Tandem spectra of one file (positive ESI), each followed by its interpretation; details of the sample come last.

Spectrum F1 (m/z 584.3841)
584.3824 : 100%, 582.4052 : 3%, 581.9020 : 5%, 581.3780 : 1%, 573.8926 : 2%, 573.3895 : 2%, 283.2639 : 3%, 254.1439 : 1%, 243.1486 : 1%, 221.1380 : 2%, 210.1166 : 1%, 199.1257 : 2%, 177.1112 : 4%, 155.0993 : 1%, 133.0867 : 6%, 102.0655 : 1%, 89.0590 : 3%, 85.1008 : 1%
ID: Fragments with one fitting formula: 102.0655 C3H8N3O+, 89.0590 C4H9O2+, 85.1008 C6H13+. Commonly read as 89.0590 (polyethylene glycol unit), though other structures fit. Retention 7.5 min.

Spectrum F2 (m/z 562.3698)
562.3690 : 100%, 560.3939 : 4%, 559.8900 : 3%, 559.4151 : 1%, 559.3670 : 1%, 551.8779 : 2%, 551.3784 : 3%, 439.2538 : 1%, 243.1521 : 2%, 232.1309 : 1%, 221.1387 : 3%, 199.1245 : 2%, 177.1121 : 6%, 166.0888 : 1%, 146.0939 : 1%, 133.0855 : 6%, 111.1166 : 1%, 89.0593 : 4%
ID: Fragments with one fitting formula: 111.1166 C8H15+, 89.0593 C4H9O2+. Commonly read as 89.0593 (polyethylene glycol unit), though other structures fit. Retention 7.5 min.

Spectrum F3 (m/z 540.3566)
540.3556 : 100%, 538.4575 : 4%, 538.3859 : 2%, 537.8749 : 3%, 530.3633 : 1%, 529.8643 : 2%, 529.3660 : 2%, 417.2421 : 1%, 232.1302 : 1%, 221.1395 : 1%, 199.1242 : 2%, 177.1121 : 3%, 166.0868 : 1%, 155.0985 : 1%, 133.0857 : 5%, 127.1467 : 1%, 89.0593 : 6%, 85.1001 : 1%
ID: Fragments with one fitting formula: 89.0593 C4H9O2+. Commonly read as 89.0593 (polyethylene glycol unit), though other structures fit. Retention 7.5 min.

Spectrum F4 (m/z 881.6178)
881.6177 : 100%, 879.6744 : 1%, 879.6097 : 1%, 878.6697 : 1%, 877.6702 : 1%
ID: Ion formula probably C44H90NaO15+. This ion alone may not settle the call. Retention 7.6 min.

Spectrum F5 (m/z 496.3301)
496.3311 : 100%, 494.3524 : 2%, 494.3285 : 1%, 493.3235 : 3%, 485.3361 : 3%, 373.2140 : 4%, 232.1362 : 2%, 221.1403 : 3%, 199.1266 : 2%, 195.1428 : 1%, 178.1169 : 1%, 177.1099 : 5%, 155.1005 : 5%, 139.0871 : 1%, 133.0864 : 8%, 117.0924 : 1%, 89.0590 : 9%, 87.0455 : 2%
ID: Fragments with one fitting formula: 89.0590 C4H9O2+. Commonly read as 89.0590 (polyethylene glycol unit), though other structures fit. Retention 7.5 min.

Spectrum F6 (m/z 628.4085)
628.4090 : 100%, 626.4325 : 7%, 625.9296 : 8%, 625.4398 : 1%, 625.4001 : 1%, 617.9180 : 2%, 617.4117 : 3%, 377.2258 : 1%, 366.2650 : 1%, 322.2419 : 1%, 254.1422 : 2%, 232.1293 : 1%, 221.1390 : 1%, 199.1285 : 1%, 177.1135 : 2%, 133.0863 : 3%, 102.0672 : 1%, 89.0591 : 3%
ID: Ion formula probably C30H62NO10S+. A better scan would help confirm this. Retention 7.5 min.

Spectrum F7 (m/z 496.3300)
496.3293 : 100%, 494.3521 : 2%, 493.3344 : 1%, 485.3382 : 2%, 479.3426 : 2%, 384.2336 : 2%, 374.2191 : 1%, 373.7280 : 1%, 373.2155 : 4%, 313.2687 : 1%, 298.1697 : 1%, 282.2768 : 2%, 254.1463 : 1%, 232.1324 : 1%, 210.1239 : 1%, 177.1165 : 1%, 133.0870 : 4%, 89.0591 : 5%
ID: Fragments with one fitting formula: 89.0591 C4H9O2+. Commonly read as 89.0591 (polyethylene glycol unit), though other structures fit. Retention 7.6 min.

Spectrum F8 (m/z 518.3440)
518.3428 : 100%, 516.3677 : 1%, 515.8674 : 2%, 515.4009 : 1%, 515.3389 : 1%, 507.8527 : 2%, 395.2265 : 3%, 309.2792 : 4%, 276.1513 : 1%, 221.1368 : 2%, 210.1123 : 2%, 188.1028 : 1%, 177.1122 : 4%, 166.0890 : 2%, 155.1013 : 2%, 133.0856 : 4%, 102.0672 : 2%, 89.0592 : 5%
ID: Fragments with one fitting formula: 89.0592 C4H9O2+. Commonly read as 89.0592 (polyethylene glycol unit), though other structures fit. Formula candidates: C25H48N3O8+ 0.09. Retention 7.5 min.

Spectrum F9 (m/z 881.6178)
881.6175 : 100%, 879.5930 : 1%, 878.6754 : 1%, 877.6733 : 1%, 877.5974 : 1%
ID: Ion formula probably C44H90NaO15+. This ion alone may not settle the call. Retention 7.6 min.

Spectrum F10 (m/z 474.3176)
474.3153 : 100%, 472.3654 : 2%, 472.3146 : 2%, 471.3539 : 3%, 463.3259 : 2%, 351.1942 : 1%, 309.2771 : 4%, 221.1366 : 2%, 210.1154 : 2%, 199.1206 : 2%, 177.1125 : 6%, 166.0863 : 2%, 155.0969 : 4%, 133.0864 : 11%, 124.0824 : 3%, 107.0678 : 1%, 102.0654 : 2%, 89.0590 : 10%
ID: Fragments with one fitting formula: 102.0654 C3H8N3O+, 89.0590 C4H9O2+. Commonly read as 89.0590 (polyethylene glycol unit), though other structures fit. Retention 7.6 min.

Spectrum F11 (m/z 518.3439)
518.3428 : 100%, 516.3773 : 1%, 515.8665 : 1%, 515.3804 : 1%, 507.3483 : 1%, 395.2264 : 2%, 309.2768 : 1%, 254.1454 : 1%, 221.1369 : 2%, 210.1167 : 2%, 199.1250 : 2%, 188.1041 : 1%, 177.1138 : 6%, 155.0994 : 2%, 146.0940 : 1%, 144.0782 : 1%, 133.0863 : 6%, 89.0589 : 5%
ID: Fragments with one fitting formula: 89.0589 C4H9O2+. Commonly read as 89.0589 (polyethylene glycol unit), though other structures fit. Retention 7.5 min.

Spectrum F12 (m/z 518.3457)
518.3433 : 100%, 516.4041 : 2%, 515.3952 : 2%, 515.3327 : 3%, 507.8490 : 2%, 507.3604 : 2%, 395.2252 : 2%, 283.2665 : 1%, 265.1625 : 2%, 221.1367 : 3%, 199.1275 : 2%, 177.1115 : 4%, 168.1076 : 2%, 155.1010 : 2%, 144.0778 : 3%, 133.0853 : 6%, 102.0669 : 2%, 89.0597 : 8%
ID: Fragments with one fitting formula: 89.0597 C4H9O2+. Commonly read as 89.0597 (polyethylene glycol unit), though other structures fit. Retention 7.5 min.

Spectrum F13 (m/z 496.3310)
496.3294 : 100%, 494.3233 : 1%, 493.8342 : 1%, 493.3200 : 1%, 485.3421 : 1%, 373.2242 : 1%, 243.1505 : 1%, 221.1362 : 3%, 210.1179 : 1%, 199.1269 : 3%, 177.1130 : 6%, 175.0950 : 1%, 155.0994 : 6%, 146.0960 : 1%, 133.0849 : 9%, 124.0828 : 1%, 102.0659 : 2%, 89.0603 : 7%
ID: Fragments with one fitting formula: 146.0960 C10H12N+, 102.0659 C3H8N3O+, 89.0603 C4H9O2+. Commonly read as 89.0603 (polyethylene glycol unit), though other structures fit. Retention 7.5 min.

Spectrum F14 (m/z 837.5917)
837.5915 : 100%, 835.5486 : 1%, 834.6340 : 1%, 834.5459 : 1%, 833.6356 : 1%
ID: Ion formula probably C42H86NaO14+. This ion alone may not settle the call. Retention 7.6 min.

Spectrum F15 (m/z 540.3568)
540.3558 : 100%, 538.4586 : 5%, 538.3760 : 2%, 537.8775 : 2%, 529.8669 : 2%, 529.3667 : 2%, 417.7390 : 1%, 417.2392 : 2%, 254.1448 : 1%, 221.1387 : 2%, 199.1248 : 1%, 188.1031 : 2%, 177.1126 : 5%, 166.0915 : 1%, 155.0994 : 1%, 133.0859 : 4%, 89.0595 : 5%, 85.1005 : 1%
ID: Fragments with one fitting formula: 89.0595 C4H9O2+, 85.1005 C6H13+. Commonly read as 89.0595 (polyethylene glycol unit), though other structures fit. Retention 7.5 min.

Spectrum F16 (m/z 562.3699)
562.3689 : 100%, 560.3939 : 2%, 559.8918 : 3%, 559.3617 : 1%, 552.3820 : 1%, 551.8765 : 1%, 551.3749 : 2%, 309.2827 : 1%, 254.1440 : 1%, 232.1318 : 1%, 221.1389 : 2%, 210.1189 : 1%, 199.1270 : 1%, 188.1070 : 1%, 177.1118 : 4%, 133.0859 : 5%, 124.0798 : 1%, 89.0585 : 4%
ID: Unassigned. Retention 7.5 min.

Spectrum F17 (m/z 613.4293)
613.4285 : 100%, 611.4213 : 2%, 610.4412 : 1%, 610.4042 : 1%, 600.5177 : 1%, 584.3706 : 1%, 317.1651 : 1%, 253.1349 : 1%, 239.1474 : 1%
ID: Ion formula probably C32H62NaO9+. A better scan would help confirm this. Retention 7.5 min.

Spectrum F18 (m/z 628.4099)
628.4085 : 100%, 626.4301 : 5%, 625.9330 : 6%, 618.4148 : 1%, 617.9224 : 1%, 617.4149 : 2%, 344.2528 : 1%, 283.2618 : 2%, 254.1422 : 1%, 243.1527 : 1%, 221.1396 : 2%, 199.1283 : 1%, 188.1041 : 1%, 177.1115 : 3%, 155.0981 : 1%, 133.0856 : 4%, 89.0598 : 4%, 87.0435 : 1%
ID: Ion formula probably C30H62NO10S+. A better scan would help confirm this. Retention 7.4 min.

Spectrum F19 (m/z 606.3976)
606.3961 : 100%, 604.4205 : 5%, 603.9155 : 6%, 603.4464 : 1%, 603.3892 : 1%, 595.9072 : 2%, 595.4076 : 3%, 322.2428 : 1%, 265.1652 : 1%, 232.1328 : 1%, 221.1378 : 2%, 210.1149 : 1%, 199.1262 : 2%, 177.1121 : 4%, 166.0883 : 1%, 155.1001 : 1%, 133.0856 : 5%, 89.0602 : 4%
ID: Fragments with one fitting formula: 89.0602 C4H9O2+. Commonly read as 89.0602 (polyethylene glycol unit), though other structures fit. Retention 7.4 min.

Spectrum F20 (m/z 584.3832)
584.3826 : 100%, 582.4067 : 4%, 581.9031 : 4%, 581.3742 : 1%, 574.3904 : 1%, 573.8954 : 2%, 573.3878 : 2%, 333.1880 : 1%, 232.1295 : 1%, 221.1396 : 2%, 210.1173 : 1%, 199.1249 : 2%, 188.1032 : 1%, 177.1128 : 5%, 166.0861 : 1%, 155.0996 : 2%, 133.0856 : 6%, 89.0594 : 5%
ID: Fragments with one fitting formula: 89.0594 C4H9O2+. Commonly read as 89.0594 (polyethylene glycol unit), though other structures fit. Retention 7.5 min.

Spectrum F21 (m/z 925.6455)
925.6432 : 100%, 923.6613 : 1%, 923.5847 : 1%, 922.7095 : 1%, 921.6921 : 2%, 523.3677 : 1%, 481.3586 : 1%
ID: Ion formula probably C46H94NaO16+. This ion alone may not settle the call. Retention 7.5 min.

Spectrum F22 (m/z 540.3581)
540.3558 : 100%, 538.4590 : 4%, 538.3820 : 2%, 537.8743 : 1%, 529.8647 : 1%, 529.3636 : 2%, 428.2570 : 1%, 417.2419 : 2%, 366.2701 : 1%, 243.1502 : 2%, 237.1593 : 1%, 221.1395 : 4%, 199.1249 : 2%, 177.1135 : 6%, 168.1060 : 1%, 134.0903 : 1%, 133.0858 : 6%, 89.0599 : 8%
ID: Ion formula probably C28H52NaO8+. What was isolated is the M+1 isotope of that ion. Retention 7.5 min.

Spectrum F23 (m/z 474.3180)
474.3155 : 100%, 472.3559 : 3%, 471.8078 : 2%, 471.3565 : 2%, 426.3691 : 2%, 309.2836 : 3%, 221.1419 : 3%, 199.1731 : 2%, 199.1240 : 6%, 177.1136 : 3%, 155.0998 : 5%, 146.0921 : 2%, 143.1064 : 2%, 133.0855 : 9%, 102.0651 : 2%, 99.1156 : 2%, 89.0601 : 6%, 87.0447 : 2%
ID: Fragments with one fitting formula: 146.0921 C5H12N3O2+, 143.1064 C8H15O2+, 89.0601 C4H9O2+. Commonly read as 89.0601 (polyethylene glycol unit), though other structures fit. Retention 7.6 min.

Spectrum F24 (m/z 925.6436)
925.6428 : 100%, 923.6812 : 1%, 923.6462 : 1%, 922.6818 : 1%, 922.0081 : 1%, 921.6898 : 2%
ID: Ion formula probably C46H94NaO16+. This ion alone may not settle the call. Retention 7.5 min.

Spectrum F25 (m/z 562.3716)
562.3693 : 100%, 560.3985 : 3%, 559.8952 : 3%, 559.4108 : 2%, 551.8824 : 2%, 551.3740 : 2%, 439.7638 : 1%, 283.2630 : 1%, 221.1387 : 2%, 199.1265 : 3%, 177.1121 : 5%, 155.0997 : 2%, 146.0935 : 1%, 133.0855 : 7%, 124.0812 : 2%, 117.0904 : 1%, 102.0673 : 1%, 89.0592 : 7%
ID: Fragments with one fitting formula: 89.0592 C4H9O2+. Commonly read as 89.0592 (polyethylene glycol unit), though other structures fit. Retention 7.5 min.
